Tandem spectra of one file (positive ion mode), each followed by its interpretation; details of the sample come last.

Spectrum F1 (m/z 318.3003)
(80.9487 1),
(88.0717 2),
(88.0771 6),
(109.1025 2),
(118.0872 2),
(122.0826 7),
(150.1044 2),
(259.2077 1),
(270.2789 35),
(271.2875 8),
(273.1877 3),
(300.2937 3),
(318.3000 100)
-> Tentative composition C18H40NO3+. (p = 0.87). Eluted at 5.0 min.
Peak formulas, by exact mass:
- m/z 109.1025 C8H13+
- m/z 118.0872 C5H12NO2+
- m/z 270.2789 C17H36NO+ (CH4O2 lost)
- m/z 318.3000 C18H40NO3+ precursor

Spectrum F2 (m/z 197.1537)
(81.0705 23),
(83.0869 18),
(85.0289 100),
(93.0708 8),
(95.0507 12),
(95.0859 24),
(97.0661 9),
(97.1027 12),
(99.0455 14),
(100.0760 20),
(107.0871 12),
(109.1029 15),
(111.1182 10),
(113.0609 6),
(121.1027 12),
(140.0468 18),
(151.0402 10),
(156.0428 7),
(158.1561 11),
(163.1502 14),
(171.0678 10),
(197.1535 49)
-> Composition C12H21O2+; not identified further. Eluted at 5.0 min.

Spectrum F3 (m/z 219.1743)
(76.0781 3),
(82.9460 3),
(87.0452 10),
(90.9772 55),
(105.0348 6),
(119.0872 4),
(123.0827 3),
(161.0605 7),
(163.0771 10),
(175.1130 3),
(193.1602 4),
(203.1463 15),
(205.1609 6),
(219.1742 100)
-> Tentative composition C15H23O+. The call may need more than this one scan. Eluted at 4.9 min.

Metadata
Species: Homo sapiens
Acquired on: Q Exactive
Preparation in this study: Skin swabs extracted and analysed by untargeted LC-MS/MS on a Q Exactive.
Material: skin swab
Project: MS Person Group 2
Tags: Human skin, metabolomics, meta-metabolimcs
